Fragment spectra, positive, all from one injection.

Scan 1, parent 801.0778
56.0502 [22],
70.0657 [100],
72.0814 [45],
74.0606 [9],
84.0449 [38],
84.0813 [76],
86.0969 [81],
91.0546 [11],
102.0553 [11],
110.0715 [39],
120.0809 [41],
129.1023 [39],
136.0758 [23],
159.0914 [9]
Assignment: Fragments with one fitting formula: 159.0914 C10H11N2+, 120.0809 C8H10N+, 110.0715 C5H8N3+, 102.0553 C4H8NO2+, 91.0546 C7H7+, 86.0969 C5H12N+, 84.0813 C5H10N+, 84.0449 C4H6NO+, 74.0606 C3H8NO+, 72.0814 C4H10N+, 70.0657 C4H8N+, 56.0502 C3H6N+. Often a marker: 120.0809 (phenylalanine immonium), 110.0715 (histidine immonium), 86.0969 (leucine or isoleucine immonium); isomers are possible. No confident formula. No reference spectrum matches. Elutes at 2.6 min.

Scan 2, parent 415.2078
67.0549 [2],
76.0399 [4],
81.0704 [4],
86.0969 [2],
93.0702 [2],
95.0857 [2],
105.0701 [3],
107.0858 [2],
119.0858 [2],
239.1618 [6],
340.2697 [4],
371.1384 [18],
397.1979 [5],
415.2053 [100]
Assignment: Fragments with one fitting formula: 119.0858 C9H11+, 107.0858 C8H11+, 105.0701 C8H9+, 95.0857 C7H11+, 93.0702 C7H9+, 86.0969 C5H12N+, 81.0704 C6H9+, 76.0399 C2H6NO2+, 67.0549 C5H7+. No confident formula. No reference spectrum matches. Elutes at 2.6 min.

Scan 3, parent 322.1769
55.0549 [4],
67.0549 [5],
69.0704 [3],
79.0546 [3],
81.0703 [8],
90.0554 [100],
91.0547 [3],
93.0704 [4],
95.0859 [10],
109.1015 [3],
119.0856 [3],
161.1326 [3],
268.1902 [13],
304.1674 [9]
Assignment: Fragments with one fitting formula: 95.0859 C7H11+, 90.0554 C3H8NO2+, 81.0703 C6H9+. Tentative formulas, best first: C14H29NO5P+, score 0.22; C15H29ClNO4+, score 0.13. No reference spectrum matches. Elutes at 2.6 min.

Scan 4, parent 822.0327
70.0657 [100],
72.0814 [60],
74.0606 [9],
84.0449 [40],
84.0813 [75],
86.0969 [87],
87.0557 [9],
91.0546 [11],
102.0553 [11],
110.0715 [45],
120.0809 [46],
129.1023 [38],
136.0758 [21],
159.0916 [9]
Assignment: Fragments with one fitting formula: 159.0916 C10H11N2+, 120.0809 C8H10N+, 110.0715 C5H8N3+, 102.0553 C4H8NO2+, 91.0546 C7H7+, 87.0557 C3H7N2O+, 86.0969 C5H12N+, 84.0813 C5H10N+, 84.0449 C4H6NO+, 74.0606 C3H8NO+, 72.0814 C4H10N+, 70.0657 C4H8N+. Often a marker: 120.0809 (phenylalanine immonium), 110.0715 (histidine immonium), 86.0969 (leucine or isoleucine immonium); isomers are possible. No confident formula. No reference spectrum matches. Elutes at 2.6 min.

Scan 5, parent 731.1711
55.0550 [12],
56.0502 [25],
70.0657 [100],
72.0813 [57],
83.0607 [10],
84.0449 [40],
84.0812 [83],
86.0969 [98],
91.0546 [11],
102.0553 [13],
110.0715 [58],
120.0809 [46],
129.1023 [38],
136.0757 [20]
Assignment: Fragments with one fitting formula: 120.0809 C8H10N+, 110.0715 C5H8N3+, 102.0553 C4H8NO2+, 91.0546 C7H7+, 86.0969 C5H12N+, 84.0812 C5H10N+, 84.0449 C4H6NO+, 83.0607 C4H7N2+, 72.0813 C4H10N+, 70.0657 C4H8N+, 56.0502 C3H6N+, 55.0550 C4H7+. Often a marker: 120.0809 (phenylalanine immonium), 110.0715 (histidine immonium), 84.0812 (lysine or pipecolate immonium); isomers are possible. Tentative formulas, best first: C24H35N4O22+, score 0.14. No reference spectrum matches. Elutes at 2.6 min.

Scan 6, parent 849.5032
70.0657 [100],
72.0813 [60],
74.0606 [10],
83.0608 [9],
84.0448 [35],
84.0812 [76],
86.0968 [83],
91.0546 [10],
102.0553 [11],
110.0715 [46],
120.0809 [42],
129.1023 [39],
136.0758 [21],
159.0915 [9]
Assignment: Fragments with one fitting formula: 159.0915 C10H11N2+, 120.0809 C8H10N+, 110.0715 C5H8N3+, 102.0553 C4H8NO2+, 91.0546 C7H7+, 86.0968 C5H12N+, 84.0812 C5H10N+, 84.0448 C4H6NO+, 83.0608 C4H7N2+, 74.0606 C3H8NO+, 72.0813 C4H10N+, 70.0657 C4H8N+. Often a marker: 120.0809 (phenylalanine immonium), 110.0715 (histidine immonium), 86.0968 (leucine or isoleucine immonium); isomers are possible. No confident formula. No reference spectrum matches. Elutes at 2.6 min.

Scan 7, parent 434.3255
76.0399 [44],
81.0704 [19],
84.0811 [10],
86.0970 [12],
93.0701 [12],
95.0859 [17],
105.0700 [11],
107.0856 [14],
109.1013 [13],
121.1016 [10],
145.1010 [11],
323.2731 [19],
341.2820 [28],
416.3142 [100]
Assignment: The ion is C26H44NO4+. (p = 1.00). Elutes at 2.9 min.
Peak assignments: 76.0399 = C2H6NO2+ | 81.0704 = C6H9+ | 84.0811 = C5H10N+ | 86.0970 = C5H12N+ | 93.0701 = C7H9+ | 95.0859 = C7H11+ | 105.0700 = C8H9+ | 107.0856 = C8H11+ | 109.1013 = C8H13+ | 121.1016 = C9H13+ | 145.1010 = C11H13+ | 323.2731 = C24H35+

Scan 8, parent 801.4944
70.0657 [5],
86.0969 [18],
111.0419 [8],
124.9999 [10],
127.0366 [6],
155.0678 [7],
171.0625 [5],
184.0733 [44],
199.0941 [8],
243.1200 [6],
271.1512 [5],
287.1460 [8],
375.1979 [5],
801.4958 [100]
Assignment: Fragments with one fitting formula: 86.0969 C5H12N+, 70.0657 C4H8N+. No confident formula. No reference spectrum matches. Elutes at 2.9 min.

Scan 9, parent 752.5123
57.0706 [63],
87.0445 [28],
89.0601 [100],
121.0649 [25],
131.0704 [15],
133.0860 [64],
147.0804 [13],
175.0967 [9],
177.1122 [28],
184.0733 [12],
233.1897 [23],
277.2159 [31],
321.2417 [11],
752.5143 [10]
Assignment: [M+NH4]+ of C38H70O13; best candidate, uncertain: CC(C)(C)CC(C)(C)c1ccc(OCCOCCOCCOCCOCCOCCOCCOCCOCCOCCOCCOCCO)cc1. (p = 0.57). Elutes at 2.9 min.
Peak assignments: 57.0706 = C4H9+ | 87.0445 = C4H7O2+ | 89.0601 = C4H9O2+ | 121.0649 = C8H9O+ | 131.0704 = C6H11O3+ | 133.0860 = C6H13O3+ | 147.0804 = C10H11O+ | 175.0967 = C8H15O4+ | 177.1122 = C8H17O4+ | 184.0733 = C9H12O4+• | 233.1897 = C16H25O+ | 277.2159 = C18H29O2+ | 321.2417 = C20H33O3+ | 752.5143 = precursor
Possible structures for C38H70O13 [M+NH4]+ (probability): 57% CC(C)(C)CC(C)(C)c1ccc(OCCOCCOCCOCCOCCOCCOCCOCCOCCOCCOCCOCCO)cc1 | 8% CCCCCCCCc1ccc(OCCOCCOCCOCCOCCOCCOCCOCCOCCOCCOCCOCCO)cc1 | 35% none of these

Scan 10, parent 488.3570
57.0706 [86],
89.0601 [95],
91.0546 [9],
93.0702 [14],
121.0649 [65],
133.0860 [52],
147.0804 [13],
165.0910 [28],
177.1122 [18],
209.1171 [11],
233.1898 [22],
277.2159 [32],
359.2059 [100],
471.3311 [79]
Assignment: [M+NH4]+ of C26H46O7, probably CC(C)(C)CC(C)(C)c1ccc(OCCOCCOCCOCCOCCOCCO)cc1. (p = 0.78). Elutes at 3.0 min.
Peak assignments: 57.0706 = C4H9+ | 91.0546 = C7H7+ | 93.0702 = C7H9+ | 121.0649 = C8H9O+ | 147.0804 = C10H11O+ | 165.0910 = C10H13O2+ | 209.1171 = C12H17O3+ | 233.1898 = C16H25O+ | 359.2059 = C18H31O7+ | 471.3311 = C26H47O7+
Possible structures for C26H46O7 [M+NH4]+ (probability): 78% CC(C)(C)CC(C)(C)c1ccc(OCCOCCOCCOCCOCCOCCO)cc1 | 22% none of these

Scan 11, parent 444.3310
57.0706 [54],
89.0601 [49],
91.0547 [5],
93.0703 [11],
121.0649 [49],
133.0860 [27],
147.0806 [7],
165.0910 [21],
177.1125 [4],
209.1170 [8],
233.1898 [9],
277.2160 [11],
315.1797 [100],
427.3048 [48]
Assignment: [M+NH4]+ of C24H42O6, probably CC(C)(C)CC(C)(C)c1ccc(OCCOCCOCCOCCOCCO)cc1. (p = 0.77). Elutes at 3.0 min.
Peak assignments: 57.0706 = C4H9+ | 91.0547 = C7H7+ | 93.0703 = C7H9+ | 121.0649 = C8H9O+ | 147.0806 = C10H11O+ | 165.0910 = C10H13O2+ | 209.1170 = C12H17O3+ | 233.1898 = C16H25O+ | 315.1797 = C16H27O6+ | 427.3048 = C24H43O6+
Possible structures for C24H42O6 [M+NH4]+ (probability): 77% CC(C)(C)CC(C)(C)c1ccc(OCCOCCOCCOCCOCCO)cc1 | 23% none of these

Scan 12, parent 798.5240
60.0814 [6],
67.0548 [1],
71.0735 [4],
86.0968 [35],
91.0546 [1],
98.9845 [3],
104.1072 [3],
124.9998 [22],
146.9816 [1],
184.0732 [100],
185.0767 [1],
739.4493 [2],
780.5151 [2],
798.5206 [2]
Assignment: Best ion formula, uncertain: C41H78NNaO10P+. This ion alone may not settle the call. (p = 0.74). Elutes at 3.2 min.
Peak assignments: 60.0814 = C3H10N+ | 86.0968 = C5H12N+ | 798.5206 = precursor

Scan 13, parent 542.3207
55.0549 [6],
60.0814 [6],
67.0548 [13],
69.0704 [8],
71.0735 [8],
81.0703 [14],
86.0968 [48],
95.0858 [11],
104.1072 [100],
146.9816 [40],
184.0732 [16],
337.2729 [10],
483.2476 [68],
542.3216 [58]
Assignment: C26H50NNaO7P+; most likely C26H50NO7P as [M+Na]+. No structure assigned. (p = 0.95). Elutes at 3.2 min.
Peak assignments: 55.0549 = C4H7+ | 60.0814 = C3H10N+ | 67.0548 = C5H7+ | 69.0704 = C5H9+ | 81.0703 = C6H9+ | 86.0968 = C5H12N+ | 95.0858 = C7H11+ | 104.1072 = C5H14NO+ | 146.9816 = C2H5NaO4P+ | 337.2729 = C19H38NaO3+ | 483.2476 = C23H41NaO7P+ | 542.3216 = precursor

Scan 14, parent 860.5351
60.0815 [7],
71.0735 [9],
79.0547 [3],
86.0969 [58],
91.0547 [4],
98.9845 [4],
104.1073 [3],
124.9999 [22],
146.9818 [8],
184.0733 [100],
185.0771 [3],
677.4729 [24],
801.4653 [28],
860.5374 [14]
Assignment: Best ion formula, uncertain: C46H80NNaO10P+. This ion alone may not settle the call. (p = 0.68). Elutes at 3.3 min.
Peak assignments: 60.0815 = C3H10N+ | 86.0969 = C5H12N+ | 91.0547 = C7H7+ | 146.9818 = C2H5NaO4P+ | 860.5374 = precursor

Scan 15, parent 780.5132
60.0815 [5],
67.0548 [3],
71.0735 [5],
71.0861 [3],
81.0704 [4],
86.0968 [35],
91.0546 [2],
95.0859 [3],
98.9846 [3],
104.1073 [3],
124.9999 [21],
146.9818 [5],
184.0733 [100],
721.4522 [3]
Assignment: Fragments with one fitting formula: 86.0968 C5H12N+, 60.0815 C3H10N+. No confident formula. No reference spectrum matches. Elutes at 3.3 min.

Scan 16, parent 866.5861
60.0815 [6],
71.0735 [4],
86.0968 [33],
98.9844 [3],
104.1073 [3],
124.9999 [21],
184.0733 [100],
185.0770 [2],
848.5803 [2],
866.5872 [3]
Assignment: A weak lead: PC 40:6;O2, C48H84NO10P, [M+H]+. (p = 0.70). Elutes at 3.4 min.
Peak assignments: 60.0815 = C3H10N+ | 86.0968 = C5H12N+ | 124.9999 = C2H6O4P+ | 184.0733 = C5H15NO4P+ | 866.5872 = precursor

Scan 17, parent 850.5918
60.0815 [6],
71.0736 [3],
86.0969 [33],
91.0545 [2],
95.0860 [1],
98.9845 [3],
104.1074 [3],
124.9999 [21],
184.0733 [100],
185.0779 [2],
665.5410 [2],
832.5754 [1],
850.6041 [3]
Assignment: A weak lead: PC 40:6;O, C48H84NO9P, [M+H]+. (p = 0.68). Elutes at 3.7 min.
Peak assignments: 60.0815 = C3H10N+ | 86.0969 = C5H12N+ | 124.9999 = C2H6O4P+ | 184.0733 = C5H15NO4P+ | 850.6041 = precursor

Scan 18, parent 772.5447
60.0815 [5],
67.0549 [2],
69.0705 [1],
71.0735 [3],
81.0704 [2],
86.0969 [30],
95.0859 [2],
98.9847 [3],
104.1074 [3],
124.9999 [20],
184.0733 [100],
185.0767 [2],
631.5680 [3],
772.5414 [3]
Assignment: Likely the lipid PC 34:3;O (C42H78NO9P, [M+H]+). (p = 0.87). Elutes at 3.8 min.
Peak assignments: 60.0815 = C3H10N+ | 86.0969 = C5H12N+ | 124.9999 = C2H6O4P+ | 184.0733 = C5H15NO4P+

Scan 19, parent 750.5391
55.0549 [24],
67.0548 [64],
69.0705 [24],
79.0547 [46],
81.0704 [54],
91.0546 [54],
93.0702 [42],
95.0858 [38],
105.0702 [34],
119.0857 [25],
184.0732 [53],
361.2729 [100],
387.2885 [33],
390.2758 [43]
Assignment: Best ion formula, uncertain: C41H78NNaO7P+. This ion alone may not settle the call. (p = 0.85). Elutes at 3.8 min.
Peak assignments: 55.0549 = C4H7+ | 67.0548 = C5H7+ | 69.0705 = C5H9+ | 79.0547 = C6H7+ | 81.0704 = C6H9+ | 91.0546 = C7H7+ | 93.0702 = C7H9+ | 95.0858 = C7H11+ | 105.0702 = C8H9+ | 119.0857 = C9H11+ | 361.2729 = C21H38NaO3+ | 390.2758 = C18H42NNaO4P+

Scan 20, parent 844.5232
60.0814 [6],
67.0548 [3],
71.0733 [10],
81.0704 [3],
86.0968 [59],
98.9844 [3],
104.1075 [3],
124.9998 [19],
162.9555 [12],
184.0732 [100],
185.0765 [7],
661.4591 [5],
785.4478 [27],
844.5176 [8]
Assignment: Likely the lipid PC 38:6 (C46H80NO8P, [M+K]+). This ion alone may not settle the call. (p = 0.85). Elutes at 3.8 min.
Peak assignments: 60.0814 = C3H10N+ | 86.0968 = C5H12N+ | 162.9555 = C2H5KO4P+ | 844.5176 = precursor

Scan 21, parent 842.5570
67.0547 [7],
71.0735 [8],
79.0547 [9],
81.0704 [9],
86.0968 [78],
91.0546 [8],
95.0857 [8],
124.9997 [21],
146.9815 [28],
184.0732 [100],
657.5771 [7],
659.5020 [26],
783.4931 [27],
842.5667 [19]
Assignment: Fragments with one fitting formula: 95.0857 C7H11+, 91.0546 C7H7+, 86.0968 C5H12N+, 81.0704 C6H9+, 79.0547 C6H7+, 67.0547 C5H7+. No confident formula. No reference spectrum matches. Elutes at 4.0 min.

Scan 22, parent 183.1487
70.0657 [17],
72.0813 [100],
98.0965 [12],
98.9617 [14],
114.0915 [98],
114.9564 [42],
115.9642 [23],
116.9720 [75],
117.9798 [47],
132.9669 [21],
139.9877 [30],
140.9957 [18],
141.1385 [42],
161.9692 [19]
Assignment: Precursor loses C2H2O to 141.1385. Fragments with one fitting formula: 141.1385 C8H17N2+, 114.0915 C6H12NO+, 98.0965 C6H12N+, 72.0813 C4H10N+, 70.0657 C4H8N+. Often a marker: 70.0657 (proline immonium); isomers are possible. No confident formula. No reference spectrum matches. Elutes at 4.4 min.

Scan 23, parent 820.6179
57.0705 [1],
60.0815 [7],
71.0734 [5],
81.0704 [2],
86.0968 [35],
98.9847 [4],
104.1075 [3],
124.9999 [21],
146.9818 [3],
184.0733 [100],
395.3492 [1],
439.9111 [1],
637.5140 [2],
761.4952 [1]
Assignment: Likely the lipid PC O-40:6 (C48H86NO7P, [M+H]+). (p = 0.74). Elutes at 4.6 min.
Peak assignments: 60.0815 = C3H10N+ | 86.0968 = C5H12N+ | 98.9847 = H4O4P+ | 124.9999 = C2H6O4P+ | 184.0733 = C5H15NO4P+

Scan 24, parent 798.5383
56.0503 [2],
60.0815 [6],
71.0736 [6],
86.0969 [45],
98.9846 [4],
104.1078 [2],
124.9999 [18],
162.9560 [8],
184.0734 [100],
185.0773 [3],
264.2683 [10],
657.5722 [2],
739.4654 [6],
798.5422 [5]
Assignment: Best ion formula, uncertain: C42H82KNO8P+. This ion alone may not settle the call. (p = 0.72). Elutes at 4.7 min.
Peak assignments: 60.0815 = C3H10N+ | 86.0969 = C5H12N+ | 162.9560 = C2H5KO4P+ | 264.2683 = C18H34N+ | 798.5422 = precursor

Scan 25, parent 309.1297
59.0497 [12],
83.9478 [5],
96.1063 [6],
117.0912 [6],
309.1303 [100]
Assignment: [M+Na]+ of C14H22O6; best candidate, uncertain: C=C(C)C(=O)OCCOCCOCCOC(=O)C(=C)C. This ion alone may not settle the call. (p = 0.55). Elutes at 4.8 min.
Peak assignments: 59.0497 = C3H7O+ | 117.0912 = C6H13O2+ | 309.1303 = precursor

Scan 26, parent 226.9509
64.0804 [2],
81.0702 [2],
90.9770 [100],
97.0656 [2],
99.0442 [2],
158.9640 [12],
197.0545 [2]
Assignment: Probably not a sample metabolite as such: salt cluster ion, C3H3O6Na4+. (p = 0.97). Elutes at 5.5 min.

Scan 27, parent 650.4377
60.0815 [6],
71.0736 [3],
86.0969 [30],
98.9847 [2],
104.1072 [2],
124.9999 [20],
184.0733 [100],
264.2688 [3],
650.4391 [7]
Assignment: Likely the lipid PC 25:1;O (C33H65NO9P, [M]+). (p = 0.70). Elutes at 5.6 min.
Peak assignments: 60.0815 = C3H10N+ | 86.0969 = C5H12N+ | 124.9999 = C2H6O4P+ | 184.0733 = C5H15NO4P+ | 650.4391 = precursor

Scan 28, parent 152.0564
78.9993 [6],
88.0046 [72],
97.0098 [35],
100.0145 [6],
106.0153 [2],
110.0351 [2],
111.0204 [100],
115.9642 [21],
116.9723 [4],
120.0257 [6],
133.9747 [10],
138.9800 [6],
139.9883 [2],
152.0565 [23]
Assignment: Best ion formula, uncertain: C5H6N5O+. This spectrum alone may not be enough to confirm it. Some main peaks are unassigned, so the spectrum may be mixed. Elutes at 5.6 min.

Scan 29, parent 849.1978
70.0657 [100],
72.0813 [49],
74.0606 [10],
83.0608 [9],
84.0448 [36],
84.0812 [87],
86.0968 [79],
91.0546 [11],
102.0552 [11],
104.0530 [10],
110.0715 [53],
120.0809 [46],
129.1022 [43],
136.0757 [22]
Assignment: Fragments with one fitting formula: 120.0809 C8H10N+, 110.0715 C5H8N3+, 102.0552 C4H8NO2+, 91.0546 C7H7+, 86.0968 C5H12N+, 84.0812 C5H10N+, 84.0448 C4H6NO+, 83.0608 C4H7N2+, 74.0606 C3H8NO+, 72.0813 C4H10N+, 70.0657 C4H8N+. Often a marker: 120.0809 (phenylalanine immonium), 110.0715 (histidine immonium), 84.0812 (lysine or pipecolate immonium); isomers are possible. No confident formula. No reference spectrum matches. Elutes at 5.8 min.

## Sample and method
Organism: Golden Syrian hamster
Acquired on: Q Exactive Plus
Method: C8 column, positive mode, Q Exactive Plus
Material: liver
Health: infected with Leishmania donovani
Treatment: no antibiotics
Study: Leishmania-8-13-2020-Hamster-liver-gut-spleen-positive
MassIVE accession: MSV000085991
